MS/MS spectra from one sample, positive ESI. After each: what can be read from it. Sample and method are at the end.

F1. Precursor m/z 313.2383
**WEAK [up to 5%]** 151.1108 [C10H15O+] / 167.1058 [C10H15O2+] / 213.1647 [C16H21+] / 247.2011 / 259.2065 [C18H27O+ (loss of 3 H2O)] / 282.2896 / 293.1759
**MEDIUM [5 to 30%]** 81.0688 [C6H9+] / 97.1032 / 135.1188 / 143.0859 [C11H11+] / 149.0978 [C10H13O+] / 160.1231 / 177.1274 / 197.9828 / 252.2039 / 278.2139 / 293.2137 / 295.2217 / 311.1916
**STRONG [over 30%]** 277.2180 [C18H29O2+ (loss of 2 H2O)]
Annotation: Tentative composition C18H33O4+. Eluted at 261 s.

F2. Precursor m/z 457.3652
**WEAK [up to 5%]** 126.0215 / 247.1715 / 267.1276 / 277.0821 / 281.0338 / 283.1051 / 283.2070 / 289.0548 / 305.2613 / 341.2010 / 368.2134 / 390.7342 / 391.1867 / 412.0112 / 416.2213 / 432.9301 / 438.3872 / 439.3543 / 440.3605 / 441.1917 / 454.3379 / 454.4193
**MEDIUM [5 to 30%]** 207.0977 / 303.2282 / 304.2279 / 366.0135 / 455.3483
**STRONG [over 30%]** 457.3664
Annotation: Losses from the precursor: H2O to 439.3543. Candidate ion formulas, none certain: C25H49N2O5+ (48% of fragment height). Eluted at 365 s.

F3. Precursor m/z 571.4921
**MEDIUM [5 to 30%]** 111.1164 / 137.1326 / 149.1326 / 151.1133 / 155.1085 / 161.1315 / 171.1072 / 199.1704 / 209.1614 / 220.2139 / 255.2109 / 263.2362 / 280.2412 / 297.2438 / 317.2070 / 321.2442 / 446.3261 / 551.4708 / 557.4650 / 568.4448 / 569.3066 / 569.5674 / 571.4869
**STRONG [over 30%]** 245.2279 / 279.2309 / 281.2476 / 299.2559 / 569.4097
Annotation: Candidate ion formulas, none certain: C34H67O6+ (71% of fragment height). If right, neutral C34H66O6, [M+H]+. If C34H67O6+: assigned ions: 299.2559 C18H35O3+, 297.2438 C18H33O3+, 281.2476 C18H33O2+, 279.2309 C18H31O2+, 263.2362 C18H31O+, 255.2109 C19H27+, 245.2279 C18H29+, 199.1704 C12H23O2+, 161.1315 C12H17+, 155.1085 C9H15O2+, 151.1133 C10H15O+, 149.1326 C11H17+, 137.1326 C10H17+, 111.1164 C8H15+. Eluted at 368 s.

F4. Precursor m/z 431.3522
**MEDIUM [5 to 30%]** 81.0688 [C6H9+] / 105.0323 [C7H5O+] / 107.0839 [C8H11+] / 158.9180 / 169.0988 / 191.1105 / 210.1178 / 211.1279 / 225.1624 [C17H21+] / 246.1600 / 263.2136 / 287.1993 [C19H27O2+] / 305.2530 / 329.2472 [C22H33O2+] / 375.3161 / 385.3096 [C26H41O2+ (loss of C2H6O)] / 387.3188 / 388.3280 / 389.3436 [C26H45O2+ (loss of C2H2O)] / 403.3632 / 413.3365 / 414.3484 / 415.2993 / 428.2527 / 429.3265
**STRONG [over 30%]** 209.1164 [C12H17O3+] / 245.1526 [C16H21O2+] / 431.3486 [C28H47O3+ precursor]
Annotation: Tentative composition C28H47O3+. Eluted at 294 s.

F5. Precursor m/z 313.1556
**MEDIUM [5 to 30%]** 121.0809 / 146.9950 / 179.0043 / 191.0277 / 230.1434 / 257.0735 / 266.9132 / 311.1132
**STRONG [over 30%]** 120.0811 [C8H10N+]
Annotation: [M+H]+ of C18H20N2O3; a weak lead is Phe-Phe, NC(Cc1ccccc1)C(=O)NC(Cc1ccccc1)C(=O)O or something close to it. Eluted at 156 s.
Chance of each structure for C18H20N2O3 [M+H]+: Phe-Phe, NC(Cc1ccccc1)C(=O)NC(Cc1ccccc1)C(=O)O, p=0.61; something else, p=0.39

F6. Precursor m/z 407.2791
**MEDIUM [5 to 30%]** 125.0572 / 143.0835 / 161.1338 [C12H17+] / 187.1494 [C14H19+] / 189.1625 [C14H21+] / 213.1727 / 219.1374 [C14H19O2+] / 229.1584 [C16H21O+] / 235.1569 / 249.8351 / 257.1909 [C18H25O+] / 259.1582 / 279.1967 [C17H27O3+] / 327.2331 [C22H31O2+ (loss of C2H8O3)] / 335.2343 [C24H31O+ (loss of H8O4)] / 353.2478 [C24H33O2+ (loss of 3 H2O)] / 355.6932 / 372.2561 / 374.2734 / 374.8188 / 391.3260 / 405.2585 / 405.2970
**STRONG [over 30%]** 221.1589 / 249.1890 / 371.2625 [C24H35O3+ (loss of 2 H2O)] / 389.2727 [C24H37O4+ (loss of H2O)] / 407.2786 [C24H39O5+ precursor]
Annotation: Tentative composition C24H39O5+. Eluted at 276 s.

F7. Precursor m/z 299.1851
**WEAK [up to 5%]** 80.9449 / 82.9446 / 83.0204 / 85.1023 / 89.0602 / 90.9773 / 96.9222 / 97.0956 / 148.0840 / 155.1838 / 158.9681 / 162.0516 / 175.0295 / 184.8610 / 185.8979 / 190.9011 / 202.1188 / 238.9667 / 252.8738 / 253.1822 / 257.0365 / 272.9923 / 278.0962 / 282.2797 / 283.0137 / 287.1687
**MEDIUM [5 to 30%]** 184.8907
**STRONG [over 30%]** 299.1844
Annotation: By mass alone: 89.0602 C4H9O2+, 85.1023 C6H13+. Eluted at 440 s.

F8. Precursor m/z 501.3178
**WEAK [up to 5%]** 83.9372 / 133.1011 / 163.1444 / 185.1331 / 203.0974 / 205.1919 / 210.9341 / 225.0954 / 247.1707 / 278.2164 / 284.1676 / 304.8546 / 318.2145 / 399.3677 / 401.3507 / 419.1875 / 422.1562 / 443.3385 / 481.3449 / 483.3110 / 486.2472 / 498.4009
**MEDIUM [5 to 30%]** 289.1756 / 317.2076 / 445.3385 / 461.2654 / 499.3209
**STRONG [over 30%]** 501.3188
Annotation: Losses from the precursor: H2O to 483.3110. Eluted at 279 s.

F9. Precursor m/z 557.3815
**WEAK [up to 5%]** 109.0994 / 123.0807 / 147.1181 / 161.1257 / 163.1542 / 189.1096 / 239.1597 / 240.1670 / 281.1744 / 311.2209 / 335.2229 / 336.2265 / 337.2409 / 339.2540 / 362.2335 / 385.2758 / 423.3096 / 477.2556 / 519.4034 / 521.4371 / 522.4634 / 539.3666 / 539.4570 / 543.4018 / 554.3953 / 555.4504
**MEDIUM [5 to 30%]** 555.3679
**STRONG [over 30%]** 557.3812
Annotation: Tentative composition C32H54NaO6+. Another ion of the same compound would help confirm this. Eluted at 315 s.

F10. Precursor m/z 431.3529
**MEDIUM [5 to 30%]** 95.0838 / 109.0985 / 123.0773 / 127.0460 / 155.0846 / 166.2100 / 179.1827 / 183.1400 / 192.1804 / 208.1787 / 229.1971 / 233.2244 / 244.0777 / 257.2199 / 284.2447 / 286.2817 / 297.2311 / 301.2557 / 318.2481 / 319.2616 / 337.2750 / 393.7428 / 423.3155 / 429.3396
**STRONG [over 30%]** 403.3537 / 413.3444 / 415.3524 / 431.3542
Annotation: Tentative composition C28H47O3+. Eluted at 331 s.

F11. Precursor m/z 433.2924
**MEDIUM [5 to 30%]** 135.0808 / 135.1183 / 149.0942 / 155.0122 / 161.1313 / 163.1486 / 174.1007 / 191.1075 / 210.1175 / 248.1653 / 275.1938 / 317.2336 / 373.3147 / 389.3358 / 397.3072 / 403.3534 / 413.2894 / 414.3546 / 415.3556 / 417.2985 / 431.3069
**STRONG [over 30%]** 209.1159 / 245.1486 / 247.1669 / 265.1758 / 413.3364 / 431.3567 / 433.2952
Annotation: Losses from the precursor: HF to 413.2894. By mass alone: 135.1183 C10H15+. Candidate ion formulas, none certain: C24H42NaO5+ (55% of fragment height). Eluted at 299 s.

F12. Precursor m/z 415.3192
**WEAK [up to 5%]** 161.8617 / 175.1517 / 327.2021 / 398.3188
**MEDIUM [5 to 30%]** 97.0985 / 120.0857 / 135.0773 / 135.1170 [C10H15+] / 147.0615 / 151.0182 / 163.1466 [C12H19+] / 201.0681 / 215.1785 [C16H23+] / 272.9235 / 279.1710 / 317.0427 / 319.3159 / 351.3044 [C26H39+ (loss of CH2O2 + H2O)] / 356.1445 / 357.2127 / 368.2989 / 369.3171 [C26H41O+ (loss of CH2O2)] / 370.3382 / 403.1863 / 413.2787 / 415.3157
**STRONG [over 30%]** 119.0866 [C9H11+] / 271.2072 [C19H27O+]
Annotation: Tentative composition C27H43O3+. Eluted at 242 s.

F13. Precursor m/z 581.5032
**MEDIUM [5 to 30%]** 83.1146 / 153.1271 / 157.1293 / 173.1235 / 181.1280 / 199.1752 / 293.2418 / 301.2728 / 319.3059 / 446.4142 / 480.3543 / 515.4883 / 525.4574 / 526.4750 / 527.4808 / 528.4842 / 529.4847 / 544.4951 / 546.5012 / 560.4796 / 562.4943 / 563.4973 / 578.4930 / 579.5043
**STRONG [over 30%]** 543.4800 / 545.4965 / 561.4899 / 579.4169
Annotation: Tentative composition C36H67O5+. What was isolated is the M+2 isotope of that ion. Eluted at 377 s.

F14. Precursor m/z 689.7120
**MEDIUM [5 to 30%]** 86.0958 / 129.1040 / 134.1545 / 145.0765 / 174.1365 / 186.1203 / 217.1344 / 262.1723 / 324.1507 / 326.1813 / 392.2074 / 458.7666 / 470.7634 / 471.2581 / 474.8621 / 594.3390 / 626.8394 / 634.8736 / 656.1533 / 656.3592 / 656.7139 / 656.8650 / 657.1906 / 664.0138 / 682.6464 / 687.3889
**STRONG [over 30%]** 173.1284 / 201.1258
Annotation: By mass alone: 129.1040 C6H13N2O+, 86.0958 C5H12N+. Eluted at 177 s.

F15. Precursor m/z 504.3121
**MEDIUM [5 to 30%]** 93.0678 / 119.0860 [C9H11+] / 195.1286 / 249.1886 / 265.2617 / 272.2500 / 273.0591 / 291.1624 / 295.2279 [C18H31O3+] / 331.2737 / 362.2737 / 364.3001 [C19H43NO3P+] / 365.2973 / 368.2374 [C20H35NO3P+] / 377.2335 / 435.2779 / 443.9970 / 455.1100 / 487.3140 / 489.0236 / 501.3100 / 502.1093 / 502.2767 / 502.3240
**STRONG [over 30%]** 332.2894 / 350.8583 / 363.2910 [C23H39O3+] / 486.2929 [C25H45NO6P+ (loss of H2O)]
Annotation: Likely formula C25H46NO7P ([M+H]+, ion C25H47NO7P+). A better scan would help confirm this. Eluted at 259 s.

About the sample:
Species: Homo sapiens
Instrument: maXis
Preparation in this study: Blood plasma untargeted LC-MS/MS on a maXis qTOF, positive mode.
Material: blood plasma
Treatment: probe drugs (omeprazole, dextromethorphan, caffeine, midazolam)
Method: LC-MS/MS positive mode maXis
Time: 480 min after dosing
Clinical group: before antibiotics
Title: INN - Drug Metabolism Blood
Accession: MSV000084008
